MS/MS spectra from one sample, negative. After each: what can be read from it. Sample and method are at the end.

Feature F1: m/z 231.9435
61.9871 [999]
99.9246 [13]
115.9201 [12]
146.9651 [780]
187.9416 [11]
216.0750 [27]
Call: Reads as inorganic or metal-containing ion. RT = 825 s Energy setting: 30.

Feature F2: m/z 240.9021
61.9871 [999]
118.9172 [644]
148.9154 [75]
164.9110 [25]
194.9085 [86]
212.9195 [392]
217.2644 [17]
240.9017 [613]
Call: Reads as inorganic or metal-containing ion. RT = 826 s Energy setting: 30.

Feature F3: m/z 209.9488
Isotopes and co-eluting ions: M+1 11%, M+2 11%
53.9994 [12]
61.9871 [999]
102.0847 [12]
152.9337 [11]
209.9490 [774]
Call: Reads as inorganic or metal-containing ion. RT = 829 s Energy setting: 30.

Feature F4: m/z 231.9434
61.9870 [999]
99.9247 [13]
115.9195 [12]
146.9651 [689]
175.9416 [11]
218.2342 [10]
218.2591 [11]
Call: Reads as inorganic or metal-containing ion. RT = 822 s Energy setting: 30.

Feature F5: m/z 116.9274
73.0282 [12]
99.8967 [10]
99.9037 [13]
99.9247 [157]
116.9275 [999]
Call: Reads as inorganic or metal-containing ion. RT = 826 s Energy setting: 30.

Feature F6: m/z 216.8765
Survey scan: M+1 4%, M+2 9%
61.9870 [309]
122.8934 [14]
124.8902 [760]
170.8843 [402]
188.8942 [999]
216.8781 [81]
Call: Reads as inorganic or metal-containing ion. RT = 828 s Energy setting: 30.

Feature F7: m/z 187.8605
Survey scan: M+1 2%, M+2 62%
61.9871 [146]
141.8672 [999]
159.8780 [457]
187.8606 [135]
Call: Reads as inorganic or metal-containing ion. RT = 821 s Energy setting: 30.

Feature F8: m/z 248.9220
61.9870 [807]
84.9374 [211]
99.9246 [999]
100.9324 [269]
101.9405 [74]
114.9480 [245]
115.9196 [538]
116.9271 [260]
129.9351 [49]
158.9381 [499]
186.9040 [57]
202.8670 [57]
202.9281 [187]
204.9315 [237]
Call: Reads as inorganic or metal-containing ion. RT = 829 s Energy setting: 30.

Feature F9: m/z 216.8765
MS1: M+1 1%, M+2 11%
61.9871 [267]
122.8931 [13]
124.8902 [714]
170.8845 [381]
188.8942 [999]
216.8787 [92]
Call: Reads as inorganic or metal-containing ion. RT = 825 s Energy setting: 30.

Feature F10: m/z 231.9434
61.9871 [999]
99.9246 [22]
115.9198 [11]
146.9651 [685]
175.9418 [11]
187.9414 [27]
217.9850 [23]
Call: Reads as inorganic or metal-containing ion. RT = 828 s Energy setting: 30.

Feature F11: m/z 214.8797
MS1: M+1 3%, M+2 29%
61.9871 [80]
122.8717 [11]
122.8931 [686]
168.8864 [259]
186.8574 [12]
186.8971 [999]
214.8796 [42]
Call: Reads as inorganic or metal-containing ion. RT = 822 s Energy setting: 30.

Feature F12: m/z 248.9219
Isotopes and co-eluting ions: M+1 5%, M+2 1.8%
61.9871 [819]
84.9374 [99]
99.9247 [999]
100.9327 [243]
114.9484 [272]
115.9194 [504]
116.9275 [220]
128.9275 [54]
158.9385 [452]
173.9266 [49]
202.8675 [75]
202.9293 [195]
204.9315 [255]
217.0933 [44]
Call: Reads as inorganic or metal-containing ion. RT = 821 s Energy setting: 30.

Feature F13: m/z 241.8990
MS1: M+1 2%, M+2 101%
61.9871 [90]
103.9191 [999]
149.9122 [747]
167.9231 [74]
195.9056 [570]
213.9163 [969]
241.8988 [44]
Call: Reads as inorganic or metal-containing ion. RT = 821 s Energy setting: 30.

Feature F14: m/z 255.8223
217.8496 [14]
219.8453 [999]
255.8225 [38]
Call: Reads as inorganic or metal-containing ion. This scan alone may not settle the call. RT = 822 s Energy setting: 30.

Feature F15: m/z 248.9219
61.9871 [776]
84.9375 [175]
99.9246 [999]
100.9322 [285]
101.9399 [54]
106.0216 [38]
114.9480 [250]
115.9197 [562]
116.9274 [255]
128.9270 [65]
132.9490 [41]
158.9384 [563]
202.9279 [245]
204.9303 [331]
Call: Reads as inorganic or metal-containing ion. RT = 825 s Energy setting: 30.

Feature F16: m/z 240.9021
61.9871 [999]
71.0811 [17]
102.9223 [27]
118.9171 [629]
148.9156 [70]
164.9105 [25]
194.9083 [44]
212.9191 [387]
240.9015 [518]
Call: Reads as inorganic or metal-containing ion. RT = 823 s Energy setting: 30.

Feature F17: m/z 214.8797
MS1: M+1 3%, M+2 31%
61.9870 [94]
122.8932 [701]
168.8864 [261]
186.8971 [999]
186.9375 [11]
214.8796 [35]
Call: Reads as inorganic or metal-containing ion. RT = 829 s Energy setting: 30.

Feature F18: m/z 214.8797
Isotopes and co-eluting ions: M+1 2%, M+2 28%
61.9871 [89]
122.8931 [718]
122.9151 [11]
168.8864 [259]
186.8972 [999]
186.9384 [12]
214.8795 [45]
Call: Reads as inorganic or metal-containing ion. RT = 826 s Energy setting: 30.

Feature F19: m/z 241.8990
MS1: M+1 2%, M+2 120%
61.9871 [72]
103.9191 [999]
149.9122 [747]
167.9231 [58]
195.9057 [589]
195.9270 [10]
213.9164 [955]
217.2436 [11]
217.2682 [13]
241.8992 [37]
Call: Reads as inorganic or metal-containing ion. RT = 828 s Energy setting: 30.

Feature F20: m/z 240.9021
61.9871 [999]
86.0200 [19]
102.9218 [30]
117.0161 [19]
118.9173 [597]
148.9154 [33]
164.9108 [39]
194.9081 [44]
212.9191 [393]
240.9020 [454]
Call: Reads as inorganic or metal-containing ion. RT = 831 s Energy setting: 30.

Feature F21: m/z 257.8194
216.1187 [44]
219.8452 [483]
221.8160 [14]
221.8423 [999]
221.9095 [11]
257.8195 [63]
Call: Reads as inorganic or metal-containing ion. RT = 825 s Energy setting: 30.

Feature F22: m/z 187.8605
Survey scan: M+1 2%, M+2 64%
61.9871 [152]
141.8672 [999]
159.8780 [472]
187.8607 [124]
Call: Reads as inorganic or metal-containing ion. RT = 825 s Energy setting: 30.

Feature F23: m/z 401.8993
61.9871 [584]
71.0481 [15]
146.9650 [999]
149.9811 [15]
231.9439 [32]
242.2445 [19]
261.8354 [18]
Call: Probably not a sample metabolite as such: salt cluster ion, N5O15Na4-. RT = 823 s Energy setting: 30.

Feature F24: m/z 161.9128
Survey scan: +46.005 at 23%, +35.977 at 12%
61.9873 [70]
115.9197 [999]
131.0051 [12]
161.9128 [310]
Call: Reads as inorganic or metal-containing ion. This scan alone may not settle the call. RT = 830 s Energy setting: 30.

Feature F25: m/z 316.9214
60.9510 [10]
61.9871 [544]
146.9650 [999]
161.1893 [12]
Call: Reads as inorganic or metal-containing ion. RT = 831 s Energy setting: 30.

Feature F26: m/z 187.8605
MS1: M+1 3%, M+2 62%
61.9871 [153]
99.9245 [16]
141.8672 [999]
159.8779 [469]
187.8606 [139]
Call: Reads as inorganic or metal-containing ion. RT = 828 s Energy setting: 30.

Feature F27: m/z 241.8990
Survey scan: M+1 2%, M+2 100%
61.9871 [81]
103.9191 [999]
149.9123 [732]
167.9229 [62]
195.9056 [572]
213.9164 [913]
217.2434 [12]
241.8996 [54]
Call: Reads as inorganic or metal-containing ion. RT = 824 s Energy setting: 30.

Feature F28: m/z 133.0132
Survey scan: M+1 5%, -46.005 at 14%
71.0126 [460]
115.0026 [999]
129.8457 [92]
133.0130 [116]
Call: The ion is C4H5O5-. This scan alone may not settle the call. RT = 829 s Energy setting: 30.
Annotated peaks: 133.0130 C4H5O5- (precursor) | 115.0026 C4H3O4- loss of H2O | 71.0126 C3H3O2- loss of CH2O3

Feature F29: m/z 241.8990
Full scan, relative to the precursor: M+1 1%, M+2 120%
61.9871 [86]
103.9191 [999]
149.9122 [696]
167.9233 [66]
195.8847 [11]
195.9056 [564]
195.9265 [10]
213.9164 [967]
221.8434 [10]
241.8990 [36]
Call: Reads as inorganic or metal-containing ion. RT = 831 s Energy setting: 30.

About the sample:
Organism: Arabidopsis thaliana
Acquired on: Thermo Q Exactive HF hybrid Orbitrap
Preparation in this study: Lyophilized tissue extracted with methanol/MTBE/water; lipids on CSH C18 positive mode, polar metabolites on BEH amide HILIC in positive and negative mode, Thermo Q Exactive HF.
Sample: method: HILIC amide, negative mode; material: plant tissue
Title: Arabidopsis Nit1 knockout metabolomics
